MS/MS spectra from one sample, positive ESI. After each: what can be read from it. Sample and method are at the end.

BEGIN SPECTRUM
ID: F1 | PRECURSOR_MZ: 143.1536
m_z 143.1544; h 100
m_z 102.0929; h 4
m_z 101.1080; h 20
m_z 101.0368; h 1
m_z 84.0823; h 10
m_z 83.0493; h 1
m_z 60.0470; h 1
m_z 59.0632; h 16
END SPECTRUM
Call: Likely formula C8H18N2 ([M+H]+, ion C8H19N2+). tR 11.6 min.

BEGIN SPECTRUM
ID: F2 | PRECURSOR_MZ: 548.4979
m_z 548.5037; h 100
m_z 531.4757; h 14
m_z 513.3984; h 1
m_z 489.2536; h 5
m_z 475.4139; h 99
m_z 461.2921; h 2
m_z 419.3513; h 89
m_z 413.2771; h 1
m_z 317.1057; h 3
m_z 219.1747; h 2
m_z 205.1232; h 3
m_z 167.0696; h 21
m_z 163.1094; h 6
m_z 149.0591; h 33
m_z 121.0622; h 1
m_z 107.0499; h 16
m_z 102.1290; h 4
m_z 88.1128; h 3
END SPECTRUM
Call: Likely Irganox 1076, CCCCCCCCCCCCCCCCCCOC(=O)CCc1cc(C(C)(C)C)c(O)c(C(C)(C)C)c1 or a close isomer (C35H62O3, [M+NH4]+). Likely class: Fatty Acyls. (p = 0.87). tR 11.8 min.
Assigned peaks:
  107.0499 C7H7O+
  149.0591 C9H9O2+
  167.0696 C9H11O3+
  419.3513 C27H47O3+
  475.4139 C31H55O3+ loss of C4H11N
  531.4757 C35H63O3+ loss of NH3
  548.5037 precursor
Candidates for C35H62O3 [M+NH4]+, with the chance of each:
  Irganox 1076, CCCCCCCCCCCCCCCCCCOC(=O)CCc1cc(C(C)(C)C)c(O)c(C(C)(C)C)c1 (0.39)
  octadecyl 3-(2,3-ditert-butyl-4-hydroxyphenyl)propanoate, CCCCCCCCCCCCCCCCCCOC(=O)CCc1ccc(O)c(C(C)(C)C)c1C(C)(C)C (0.03)
  something else (0.58)

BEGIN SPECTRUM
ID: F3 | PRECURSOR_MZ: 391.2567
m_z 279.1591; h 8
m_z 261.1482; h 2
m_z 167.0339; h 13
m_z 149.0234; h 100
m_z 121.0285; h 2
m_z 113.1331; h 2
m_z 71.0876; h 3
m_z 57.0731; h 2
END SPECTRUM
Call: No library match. Candidate ion formulas, none certain: C22H35N2O4+ (score 0.27, explains 87%). tR 12.1 min.

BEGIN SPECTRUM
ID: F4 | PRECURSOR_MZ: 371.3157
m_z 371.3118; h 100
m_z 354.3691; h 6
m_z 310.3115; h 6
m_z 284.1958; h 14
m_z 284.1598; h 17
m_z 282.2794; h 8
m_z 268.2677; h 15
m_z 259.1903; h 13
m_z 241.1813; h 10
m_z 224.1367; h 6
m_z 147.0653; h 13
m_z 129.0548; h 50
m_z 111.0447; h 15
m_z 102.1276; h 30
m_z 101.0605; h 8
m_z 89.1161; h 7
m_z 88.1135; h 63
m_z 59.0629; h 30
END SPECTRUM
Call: Tentative composition C22H43O4+. tR 12.3 min.

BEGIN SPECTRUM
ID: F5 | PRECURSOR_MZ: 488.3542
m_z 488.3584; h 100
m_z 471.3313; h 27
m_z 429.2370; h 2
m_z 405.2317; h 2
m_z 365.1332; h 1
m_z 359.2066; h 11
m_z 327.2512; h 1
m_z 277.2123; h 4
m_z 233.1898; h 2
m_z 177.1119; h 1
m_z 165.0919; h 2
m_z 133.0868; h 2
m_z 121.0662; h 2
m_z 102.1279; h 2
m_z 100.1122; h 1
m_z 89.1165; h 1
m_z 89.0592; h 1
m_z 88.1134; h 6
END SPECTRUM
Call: Tentatively CC(C)(C)CC(C)(C)c1ccc(OCCOCCOCCOCCOCCOCCO)cc1 or a related isomer (C26H46O7, [M+NH4]+). Likely class: Benzene and substituted derivatives. (p = 0.53). tR 12.7 min.
Assigned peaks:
  165.0919 C10H13O2+
  233.1898 C16H25O+
  359.2066 C18H31O7+
  471.3313 C26H47O7+ loss of NH3
  488.3584 precursor
Candidates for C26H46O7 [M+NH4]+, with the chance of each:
  CC(C)(C)CC(C)(C)c1ccc(OCCOCCOCCOCCOCCOCCO)cc1 (0.44)
  something else (0.56)

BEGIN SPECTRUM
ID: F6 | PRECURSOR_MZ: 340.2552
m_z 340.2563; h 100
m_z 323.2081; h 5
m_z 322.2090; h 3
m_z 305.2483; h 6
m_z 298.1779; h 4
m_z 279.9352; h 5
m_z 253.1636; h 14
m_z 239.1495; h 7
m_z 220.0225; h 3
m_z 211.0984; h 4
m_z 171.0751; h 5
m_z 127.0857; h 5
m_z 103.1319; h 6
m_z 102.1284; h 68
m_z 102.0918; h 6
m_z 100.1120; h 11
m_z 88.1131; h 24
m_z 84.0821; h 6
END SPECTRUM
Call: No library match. No confident formula. Small ions: 102.1284 C6H16N+, 102.0918 C5H12NO+, 100.1120 C6H14N+, 88.1131 C5H14N+. tR 12.8 min.

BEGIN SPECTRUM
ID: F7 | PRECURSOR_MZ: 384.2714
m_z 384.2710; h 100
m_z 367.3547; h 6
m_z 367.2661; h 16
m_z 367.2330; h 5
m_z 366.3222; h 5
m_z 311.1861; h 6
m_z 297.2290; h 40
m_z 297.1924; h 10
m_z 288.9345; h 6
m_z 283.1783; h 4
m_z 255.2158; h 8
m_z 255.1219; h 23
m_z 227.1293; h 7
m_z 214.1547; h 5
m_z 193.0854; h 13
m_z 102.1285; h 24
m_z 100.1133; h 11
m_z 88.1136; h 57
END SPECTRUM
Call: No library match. No confident formula. Small ions: 102.1285 C6H16N+. tR 12.9 min.

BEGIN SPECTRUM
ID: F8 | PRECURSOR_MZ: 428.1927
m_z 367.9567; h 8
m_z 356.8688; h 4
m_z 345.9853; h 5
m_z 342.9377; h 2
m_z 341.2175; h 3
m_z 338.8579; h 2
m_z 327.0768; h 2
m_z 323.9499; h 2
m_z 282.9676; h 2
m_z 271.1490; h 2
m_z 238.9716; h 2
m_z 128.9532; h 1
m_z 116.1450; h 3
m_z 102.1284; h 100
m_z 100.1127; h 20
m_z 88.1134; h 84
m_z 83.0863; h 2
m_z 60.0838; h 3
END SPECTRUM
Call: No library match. No confident formula. Small ions: 102.1284 C6H16N+, 100.1127 C6H14N+. tR 12.9 min.

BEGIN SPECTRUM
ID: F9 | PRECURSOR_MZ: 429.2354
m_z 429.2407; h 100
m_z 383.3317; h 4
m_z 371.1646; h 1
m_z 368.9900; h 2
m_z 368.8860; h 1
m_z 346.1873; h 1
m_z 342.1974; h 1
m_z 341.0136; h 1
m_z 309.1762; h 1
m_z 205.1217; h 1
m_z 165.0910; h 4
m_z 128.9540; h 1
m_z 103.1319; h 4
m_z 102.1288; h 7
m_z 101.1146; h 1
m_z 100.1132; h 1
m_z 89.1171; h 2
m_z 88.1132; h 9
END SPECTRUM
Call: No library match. No confident formula. Small ions: 102.1288 C6H16N+. tR 13.6 min.

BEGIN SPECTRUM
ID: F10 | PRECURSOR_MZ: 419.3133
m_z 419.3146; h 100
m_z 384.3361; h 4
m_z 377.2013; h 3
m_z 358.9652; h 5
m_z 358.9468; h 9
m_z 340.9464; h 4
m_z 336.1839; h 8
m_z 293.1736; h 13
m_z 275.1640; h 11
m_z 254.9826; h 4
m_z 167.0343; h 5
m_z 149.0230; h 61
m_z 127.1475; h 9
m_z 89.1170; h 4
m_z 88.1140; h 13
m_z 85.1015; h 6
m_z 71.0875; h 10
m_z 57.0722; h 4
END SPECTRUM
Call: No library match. No confident formula. Small ions: 127.1475 C9H19+, 85.1015 C6H13+. tR 13.6 min.

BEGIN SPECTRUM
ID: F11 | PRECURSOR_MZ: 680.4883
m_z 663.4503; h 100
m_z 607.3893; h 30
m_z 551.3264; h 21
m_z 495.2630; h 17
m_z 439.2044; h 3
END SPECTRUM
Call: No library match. Candidate ion formulas, none certain: C42H66NO6+ (score 0.20, explains 93%). tR 13.8 min.

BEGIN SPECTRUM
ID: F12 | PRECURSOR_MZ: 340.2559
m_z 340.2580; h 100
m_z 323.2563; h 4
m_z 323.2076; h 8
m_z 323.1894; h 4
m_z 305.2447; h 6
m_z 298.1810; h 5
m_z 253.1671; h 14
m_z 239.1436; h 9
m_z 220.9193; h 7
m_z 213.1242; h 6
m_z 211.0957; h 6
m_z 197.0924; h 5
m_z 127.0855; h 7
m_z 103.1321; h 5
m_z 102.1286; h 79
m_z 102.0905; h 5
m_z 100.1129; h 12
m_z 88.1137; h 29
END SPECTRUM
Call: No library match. No confident formula. Small ions: 102.1286 C6H16N+, 100.1129 C6H14N+. tR 14.1 min.

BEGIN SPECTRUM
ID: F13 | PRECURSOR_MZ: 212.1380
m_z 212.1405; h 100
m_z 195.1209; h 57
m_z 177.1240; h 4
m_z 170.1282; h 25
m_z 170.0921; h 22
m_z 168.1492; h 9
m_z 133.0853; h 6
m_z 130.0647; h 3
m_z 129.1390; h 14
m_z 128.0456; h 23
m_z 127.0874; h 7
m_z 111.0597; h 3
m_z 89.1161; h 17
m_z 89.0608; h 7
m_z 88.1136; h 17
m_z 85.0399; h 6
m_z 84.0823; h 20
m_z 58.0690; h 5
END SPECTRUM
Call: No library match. No confident formula. Precursor loses C2H2O to 170.1282, C3H6 to 170.0921, CO2 to 168.1492. Small ions: 170.1282 C8H16N3O+, 170.0921 C7H12N3O2+, 168.1492 C9H18N3+, 129.1390 C7H17N2+, 85.0399 C3H5N2O+. tR 14.1 min.

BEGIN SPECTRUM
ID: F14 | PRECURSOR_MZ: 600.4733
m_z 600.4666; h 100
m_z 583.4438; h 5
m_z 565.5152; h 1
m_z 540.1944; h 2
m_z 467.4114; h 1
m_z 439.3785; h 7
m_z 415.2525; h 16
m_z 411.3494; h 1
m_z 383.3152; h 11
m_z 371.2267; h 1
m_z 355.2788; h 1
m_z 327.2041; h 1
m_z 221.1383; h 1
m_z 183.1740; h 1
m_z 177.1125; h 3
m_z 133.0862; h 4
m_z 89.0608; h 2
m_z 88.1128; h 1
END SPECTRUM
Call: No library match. No confident formula. Small ions: 133.0862 C6H13O3+, 89.0608 C4H9O2+. Commonly read as 133.0862 (polyethylene glycol unit), though other structures fit. tR 14.3 min.

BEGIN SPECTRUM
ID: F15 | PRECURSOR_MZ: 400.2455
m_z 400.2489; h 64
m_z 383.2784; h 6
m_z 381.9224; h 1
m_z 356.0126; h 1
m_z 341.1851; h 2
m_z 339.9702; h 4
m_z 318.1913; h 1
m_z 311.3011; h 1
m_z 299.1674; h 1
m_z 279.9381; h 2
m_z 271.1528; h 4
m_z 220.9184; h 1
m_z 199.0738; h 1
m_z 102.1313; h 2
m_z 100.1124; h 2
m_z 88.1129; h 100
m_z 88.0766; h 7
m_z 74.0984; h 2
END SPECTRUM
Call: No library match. Candidate ion formulas, none certain: C17H39NO7P+ (score 0.53, explains 49%). If C17H39NO7P+: peaks explained: 88.1129 C5H14N+, 88.0766 C4H10NO+. tR 14.6 min.

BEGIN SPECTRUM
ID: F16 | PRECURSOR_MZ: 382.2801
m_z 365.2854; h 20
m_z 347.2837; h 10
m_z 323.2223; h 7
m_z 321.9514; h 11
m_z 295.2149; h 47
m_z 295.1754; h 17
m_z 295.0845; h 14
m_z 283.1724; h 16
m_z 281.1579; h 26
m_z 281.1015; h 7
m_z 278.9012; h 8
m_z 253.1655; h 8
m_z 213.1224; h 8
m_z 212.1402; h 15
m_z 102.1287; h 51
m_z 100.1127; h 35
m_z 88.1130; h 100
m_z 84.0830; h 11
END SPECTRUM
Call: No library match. Candidate ion formulas, none certain: C18H40NO7+ (score 0.26, explains 44%). Small ions: 102.1287 C6H16N+, 100.1127 C6H14N+, 88.1130 C5H14N+. tR 14.8 min.

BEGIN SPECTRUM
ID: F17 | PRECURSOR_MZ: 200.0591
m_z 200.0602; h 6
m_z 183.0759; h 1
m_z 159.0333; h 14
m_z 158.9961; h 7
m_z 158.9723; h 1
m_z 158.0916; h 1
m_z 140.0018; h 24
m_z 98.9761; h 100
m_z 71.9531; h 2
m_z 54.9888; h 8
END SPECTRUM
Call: Probably not a sample metabolite as such: calcium adduct ion, CaC7H14NO3+. (p = 0.58). tR 14.9 min.

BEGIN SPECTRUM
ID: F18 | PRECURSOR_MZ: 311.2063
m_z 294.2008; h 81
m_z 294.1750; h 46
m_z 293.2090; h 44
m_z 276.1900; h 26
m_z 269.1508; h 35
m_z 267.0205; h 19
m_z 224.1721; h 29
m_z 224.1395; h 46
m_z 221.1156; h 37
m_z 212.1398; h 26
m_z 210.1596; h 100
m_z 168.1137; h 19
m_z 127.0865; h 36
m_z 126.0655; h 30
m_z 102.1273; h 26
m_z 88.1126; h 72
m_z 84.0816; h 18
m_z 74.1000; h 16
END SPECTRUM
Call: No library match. No confident formula. Small ions: 126.0655 C5H8N3O+, 102.1273 C6H16N+, 88.1126 C5H14N+, 84.0816 C5H10N+. Commonly read as 84.0816 (lysine or pipecolate immonium), though other structures fit. tR 14.9 min.

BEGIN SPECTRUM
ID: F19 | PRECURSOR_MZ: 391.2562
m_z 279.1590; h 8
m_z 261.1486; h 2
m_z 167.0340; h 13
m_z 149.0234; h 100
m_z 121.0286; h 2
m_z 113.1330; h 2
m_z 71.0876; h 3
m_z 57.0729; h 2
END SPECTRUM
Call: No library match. Candidate ion formulas, none certain: C22H35N2O4+ (score 0.22, explains 87%). tR 15.0 min.

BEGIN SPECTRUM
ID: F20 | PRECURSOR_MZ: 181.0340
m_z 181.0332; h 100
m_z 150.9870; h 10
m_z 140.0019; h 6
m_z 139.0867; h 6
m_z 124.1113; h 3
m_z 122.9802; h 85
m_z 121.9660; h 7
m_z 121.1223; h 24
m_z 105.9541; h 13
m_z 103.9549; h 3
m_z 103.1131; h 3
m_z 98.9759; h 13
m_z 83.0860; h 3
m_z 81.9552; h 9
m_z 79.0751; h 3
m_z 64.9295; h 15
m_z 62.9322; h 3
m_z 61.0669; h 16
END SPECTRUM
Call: Reads as inorganic or metal-containing ion. (p = 0.80). tR 15.1 min.

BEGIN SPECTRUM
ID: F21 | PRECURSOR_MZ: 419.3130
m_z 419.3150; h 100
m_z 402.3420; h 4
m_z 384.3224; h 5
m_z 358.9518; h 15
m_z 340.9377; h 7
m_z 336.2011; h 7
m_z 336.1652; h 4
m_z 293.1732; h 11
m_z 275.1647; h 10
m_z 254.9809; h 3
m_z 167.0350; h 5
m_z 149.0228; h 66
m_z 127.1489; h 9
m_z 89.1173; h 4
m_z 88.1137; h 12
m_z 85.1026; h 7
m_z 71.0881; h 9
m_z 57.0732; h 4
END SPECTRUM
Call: Tentative composition C26H43O4+. Likely class: Benzene and substituted derivatives. (p = 0.66). tR 15.7 min.
Assigned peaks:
  127.1489 C9H19+
  149.0228 C8H5O3+
  167.0350 C8H7O4+
  275.1647 C17H23O3+
  419.3150 precursor
Candidates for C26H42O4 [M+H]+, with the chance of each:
  Diisononyl phthalate, CC(C)CCCCCCOC(=O)c1ccccc1C(=O)OCCCCCCC(C)C (0.28)
  CCCC(C)(C)CCCOC(=O)c1ccccc1C(=O)OCCCC(C)CC(C)C (0.04)
  something else (0.68)

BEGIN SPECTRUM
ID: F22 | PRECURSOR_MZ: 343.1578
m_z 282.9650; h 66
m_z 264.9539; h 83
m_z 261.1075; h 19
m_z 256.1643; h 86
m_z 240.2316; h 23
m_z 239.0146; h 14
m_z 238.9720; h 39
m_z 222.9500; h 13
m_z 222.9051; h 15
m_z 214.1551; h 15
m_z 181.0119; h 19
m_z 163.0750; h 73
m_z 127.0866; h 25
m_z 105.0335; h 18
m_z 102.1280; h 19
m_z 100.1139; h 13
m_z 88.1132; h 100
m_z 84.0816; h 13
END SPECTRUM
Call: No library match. No confident formula. Small ions: 102.1280 C6H16N+, 84.0816 C5H10N+. tR 15.9 min.

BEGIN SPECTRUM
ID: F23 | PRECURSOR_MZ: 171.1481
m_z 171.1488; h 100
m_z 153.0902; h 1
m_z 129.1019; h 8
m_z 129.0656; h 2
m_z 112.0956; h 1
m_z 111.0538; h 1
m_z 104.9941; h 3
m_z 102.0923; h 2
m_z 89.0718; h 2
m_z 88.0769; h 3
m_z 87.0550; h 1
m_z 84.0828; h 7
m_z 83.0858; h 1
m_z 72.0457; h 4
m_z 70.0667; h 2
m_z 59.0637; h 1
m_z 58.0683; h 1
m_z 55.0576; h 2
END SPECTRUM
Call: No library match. No confident formula. Precursor loses C3H6 to 129.1019. Small ions: 89.0718 C3H9N2O+, 87.0550 C3H7N2O+, 83.0858 C6H11+. tR 17.0 min.

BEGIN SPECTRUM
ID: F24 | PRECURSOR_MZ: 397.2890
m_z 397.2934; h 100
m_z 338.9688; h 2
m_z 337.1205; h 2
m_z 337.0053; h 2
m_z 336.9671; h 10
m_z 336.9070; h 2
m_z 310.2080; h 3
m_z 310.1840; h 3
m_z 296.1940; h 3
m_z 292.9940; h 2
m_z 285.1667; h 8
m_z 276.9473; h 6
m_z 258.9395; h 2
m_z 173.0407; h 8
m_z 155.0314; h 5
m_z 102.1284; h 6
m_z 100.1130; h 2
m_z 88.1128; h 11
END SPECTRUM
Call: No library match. No confident formula. Small ions: 102.1284 C6H16N+, 100.1130 C6H14N+, 88.1128 C5H14N+. tR 17.5 min.

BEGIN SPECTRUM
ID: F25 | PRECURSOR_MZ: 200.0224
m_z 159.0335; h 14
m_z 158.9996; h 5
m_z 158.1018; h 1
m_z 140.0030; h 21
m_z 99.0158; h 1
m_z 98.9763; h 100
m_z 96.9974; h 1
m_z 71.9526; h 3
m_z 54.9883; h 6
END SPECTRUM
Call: Probably not a sample metabolite as such: calcium adduct ion, CaC6H10NO4+. (p = 0.80). tR 18.0 min.

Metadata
Source: Homo sapiens
Sample: treatment: rest; material: plasma; method: reversed-phase LC-MS, positive mode, QTOF; clinical group: healthy control
Dataset: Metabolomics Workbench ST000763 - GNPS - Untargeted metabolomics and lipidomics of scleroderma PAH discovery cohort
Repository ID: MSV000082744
